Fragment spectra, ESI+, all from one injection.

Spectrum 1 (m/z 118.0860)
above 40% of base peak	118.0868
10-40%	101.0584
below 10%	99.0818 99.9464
Ion formula C5H12NO2+; adduct and structure open. Observed at 0.8 min.

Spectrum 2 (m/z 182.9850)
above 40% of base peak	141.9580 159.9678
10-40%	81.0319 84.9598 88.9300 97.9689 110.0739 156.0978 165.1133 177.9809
Likely inorganic or metal-containing ion. A better scan would help confirm this. Observed at 0.8 min.

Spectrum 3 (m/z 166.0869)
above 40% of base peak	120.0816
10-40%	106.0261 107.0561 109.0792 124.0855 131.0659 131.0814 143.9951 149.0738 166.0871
C9H12NO2+; most likely C9H11NO2 as [M+H]+. No structure assigned. Observed at 0.9 min.

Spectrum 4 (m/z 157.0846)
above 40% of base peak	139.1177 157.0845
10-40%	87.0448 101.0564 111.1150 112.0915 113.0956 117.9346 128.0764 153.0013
Mass differences fit CO2 to 113.0956. Fragments with one fitting formula: 87.0448 C4H7O2+. No confident formula. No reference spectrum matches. Observed at 0.9 min.

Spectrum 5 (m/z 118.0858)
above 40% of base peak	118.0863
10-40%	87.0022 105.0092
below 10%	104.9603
Ion formula probably C5H12NO2+. Observed at 0.9 min.

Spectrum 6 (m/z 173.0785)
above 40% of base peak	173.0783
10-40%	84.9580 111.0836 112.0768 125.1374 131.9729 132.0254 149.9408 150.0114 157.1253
Ion formula C6H14NaO4+; adduct and structure open. This ion alone may not settle the call. Some main peaks are unassigned, so the spectrum may be mixed. Observed at 0.9 min.

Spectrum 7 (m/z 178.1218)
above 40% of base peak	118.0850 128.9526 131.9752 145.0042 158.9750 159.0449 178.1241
Ion formula probably C11H16NO+. A better scan would help confirm this. Some main peaks are unassigned, so the spectrum may be mixed. Observed at 1.0 min.

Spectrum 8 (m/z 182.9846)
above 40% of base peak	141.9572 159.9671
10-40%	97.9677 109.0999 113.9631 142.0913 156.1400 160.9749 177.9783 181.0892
Likely inorganic or metal-containing ion. A better scan would help confirm this. Observed at 1.1 min.

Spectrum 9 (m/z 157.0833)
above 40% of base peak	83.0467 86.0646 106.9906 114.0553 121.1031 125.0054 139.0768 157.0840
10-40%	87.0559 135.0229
Ion formula C6H14NaO3+; adduct and structure open. This ion alone may not settle the call. Some main peaks are unassigned, so the spectrum may be mixed. Observed at 1.1 min.

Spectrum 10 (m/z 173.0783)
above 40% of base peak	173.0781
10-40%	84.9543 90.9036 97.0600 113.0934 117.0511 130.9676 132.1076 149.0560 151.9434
Ion formula probably C6H14NaO4+. This ion alone may not settle the call. Observed at 1.1 min.

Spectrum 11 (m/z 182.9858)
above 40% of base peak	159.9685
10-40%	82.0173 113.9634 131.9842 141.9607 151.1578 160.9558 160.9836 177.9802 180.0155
Likely inorganic or metal-containing ion. A better scan would help confirm this. Observed at 1.2 min.

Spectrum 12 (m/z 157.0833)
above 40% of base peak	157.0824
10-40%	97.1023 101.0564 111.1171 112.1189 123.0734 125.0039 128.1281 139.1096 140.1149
Ion formula probably C6H14NaO3+. This ion alone may not settle the call. Some main peaks are unassigned, so the spectrum may be mixed. Observed at 1.2 min.

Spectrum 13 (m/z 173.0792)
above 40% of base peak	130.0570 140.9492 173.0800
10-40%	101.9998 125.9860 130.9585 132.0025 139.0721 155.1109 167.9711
Ion formula probably C6H14NaO4+. This ion alone may not settle the call. Some main peaks are unassigned, so the spectrum may be mixed. Observed at 1.2 min.

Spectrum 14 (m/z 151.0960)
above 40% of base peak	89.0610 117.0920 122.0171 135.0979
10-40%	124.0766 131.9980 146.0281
Fragments with one fitting formula: 117.0920 C6H13O2+, 89.0610 C4H9O2+. Often a marker: 89.0610 (polyethylene glycol unit); isomers are possible. No confident formula. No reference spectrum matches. Observed at 1.2 min.

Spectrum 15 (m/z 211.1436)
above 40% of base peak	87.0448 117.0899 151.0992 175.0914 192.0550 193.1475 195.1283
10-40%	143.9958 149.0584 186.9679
Fragments with one fitting formula: 87.0448 C4H7O2+. No confident formula. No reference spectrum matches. Observed at 1.2 min.

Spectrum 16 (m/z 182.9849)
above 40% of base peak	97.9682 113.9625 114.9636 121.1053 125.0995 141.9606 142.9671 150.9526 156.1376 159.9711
Likely inorganic or metal-containing ion. A better scan would help confirm this. Observed at 1.3 min.

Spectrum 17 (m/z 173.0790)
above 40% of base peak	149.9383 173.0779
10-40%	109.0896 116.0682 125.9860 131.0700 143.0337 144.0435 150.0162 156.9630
Ion formula probably C6H14NaO4+. This ion alone may not settle the call. Some main peaks are unassigned, so the spectrum may be mixed. Observed at 1.3 min.

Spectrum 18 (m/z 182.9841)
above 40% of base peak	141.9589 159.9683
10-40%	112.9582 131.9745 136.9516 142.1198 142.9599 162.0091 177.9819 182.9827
Likely inorganic or metal-containing ion. A better scan would help confirm this. Observed at 1.3 min.

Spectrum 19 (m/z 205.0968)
above 40% of base peak	188.0704 [C11H10NO2+ (loss of NH3)]
10-40%	132.0813 [C9H10N+ (loss of C2H3NO2)] 144.0816 [C10H10N+ (loss of CH3NO2)] 146.0625 159.0906 [C10H11N2+ (loss of CH2O2)] 159.1074 205.0975 [C11H13N2O2+ precursor]
below 10%	118.0634 137.8464 145.9320
C11H13N2O2+; most likely C11H12N2O2 as [M+H]+. No structure assigned. Observed at 1.4 min.
Candidates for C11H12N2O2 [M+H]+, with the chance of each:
- 25% Tryptophan, NC(Cc1c[nH]c2ccccc12)C(=O)O
- 75% other

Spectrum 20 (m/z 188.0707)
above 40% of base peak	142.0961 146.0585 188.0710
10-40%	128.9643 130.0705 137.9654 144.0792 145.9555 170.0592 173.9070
Ion formula C11H10NO2+; adduct and structure open. Observed at 1.4 min.

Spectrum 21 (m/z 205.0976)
above 40% of base peak	188.0706 [C11H10NO2+ (loss of NH3)]
10-40%	146.0591 [C9H8NO+ (loss of C2H5NO)] 205.0971 [C11H13N2O2+ precursor]
below 10%	118.0706 132.0798 [C9H10N+ (piece *Cc1c[nH]c2ccccc12)] 144.0809 [C10H10N+ (loss of CH3NO2)] 147.0605 149.1021 159.0906 [C10H11N2+ tryptophan immonium] 189.0746
Likely Tryptophan, NC(Cc1c[nH]c2ccccc12)C(=O)O (C11H12N2O2, [M+H]+). Likely class: Indoles and derivatives. Observed at 1.4 min.
Candidates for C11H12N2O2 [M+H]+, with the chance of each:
- 81% Tryptophan, NC(Cc1c[nH]c2ccccc12)C(=O)O
- 19% other

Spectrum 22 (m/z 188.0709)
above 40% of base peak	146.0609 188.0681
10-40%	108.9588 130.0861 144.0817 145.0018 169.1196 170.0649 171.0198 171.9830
Mass differences fit C2H2O to 146.0609, CO2 to 144.0817. Fragments with one fitting formula: 144.0817 C10H10N+. No confident formula. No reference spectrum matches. Observed at 1.4 min.

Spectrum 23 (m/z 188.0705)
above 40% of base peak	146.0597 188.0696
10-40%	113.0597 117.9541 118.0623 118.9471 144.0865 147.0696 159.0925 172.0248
Ion formula C11H10NO2+; adduct and structure open. Some main peaks are unassigned, so the spectrum may be mixed. Observed at 1.4 min.

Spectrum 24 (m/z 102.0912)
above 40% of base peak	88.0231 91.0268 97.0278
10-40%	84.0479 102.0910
Ion formula probably C5H12NO+. Some main peaks are unassigned, so the spectrum may be mixed. Observed at 1.5 min.

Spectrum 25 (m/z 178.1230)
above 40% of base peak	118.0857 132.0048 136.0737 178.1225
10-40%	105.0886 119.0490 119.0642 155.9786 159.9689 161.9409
Ion formula probably C11H16NO+. A better scan would help confirm this. Some main peaks are unassigned, so the spectrum may be mixed. Observed at 1.7 min.

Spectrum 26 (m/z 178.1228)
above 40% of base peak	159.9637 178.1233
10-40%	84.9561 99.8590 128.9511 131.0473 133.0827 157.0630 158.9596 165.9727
Ion formula probably C11H16NO+. A better scan would help confirm this. Some main peaks are unassigned, so the spectrum may be mixed. Observed at 1.7 min.

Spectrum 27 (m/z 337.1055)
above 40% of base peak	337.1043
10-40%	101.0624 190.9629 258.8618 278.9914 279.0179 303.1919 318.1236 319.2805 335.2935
Ion formula C18H18NaO5+; adduct and structure open. This ion alone may not settle the call. Some main peaks are unassigned, so the spectrum may be mixed. Observed at 1.8 min.

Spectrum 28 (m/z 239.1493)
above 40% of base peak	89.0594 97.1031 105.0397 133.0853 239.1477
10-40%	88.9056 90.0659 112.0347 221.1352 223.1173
Tentatively pentaethylene glycol, OCCOCCOCCOCCOCCO (C10H22O6, [M+H]+). Observed at 1.9 min.

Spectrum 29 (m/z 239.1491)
above 40% of base peak	89.0588 [C4H9O2+ (piece *CCOCCO)] 133.0865 [C6H13O3+ (piece *CCOCCOCCO)] 239.1500 [C10H23O6+ precursor]
10-40%	107.0689 [C4H11O3+ (piece *OCCOCCO)] 177.1123 [C8H17O4+ (piece *CCOCCOCCOCCO)]
below 10%	95.0843 [C7H11+ (loss of C3H12O6)] 102.8811 151.0943 176.8265 195.1233 [C8H19O5+ (loss of C2H4O)]
Likely pentaethylene glycol, OCCOCCOCCOCCOCCO (C10H22O6, [M+H]+). Likely class: Organooxygen compounds. A better scan would help confirm this. Observed at 1.9 min.
Candidates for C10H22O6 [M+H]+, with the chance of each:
- 83% pentaethylene glycol, OCCOCCOCCOCCOCCO
- 17% other

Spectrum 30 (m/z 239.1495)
above 40% of base peak	89.0598 [C4H9O2+ (piece *CCOCCO)] 133.0870 [C6H13O3+ (piece *CCOCCOCCO)] 239.1472 [C10H23O6+ precursor]
10-40%	151.0963 [C6H15O4+ (piece *OCCOCCOCCO)] 177.1107 [C8H17O4+ (piece *CCOCCOCCOCCO)] 203.1816 208.9198 221.1205
below 10%	134.0822 205.1244
Likely pentaethylene glycol, OCCOCCOCCOCCOCCO (C10H22O6, [M+H]+). Likely class: Organooxygen compounds. A better scan would help confirm this. Observed at 1.9 min.
Candidates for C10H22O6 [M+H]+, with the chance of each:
- 86% pentaethylene glycol, OCCOCCOCCOCCOCCO
- 14% other

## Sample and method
Organism or sample type: Homo sapiens
MS platform: maXis
Sample: material: skin swab, Armpit; method: C18 positive ESI, maXis Q-TOF; treatment: common beauty products applied; clinical group: healthy; time: week 5
Dataset: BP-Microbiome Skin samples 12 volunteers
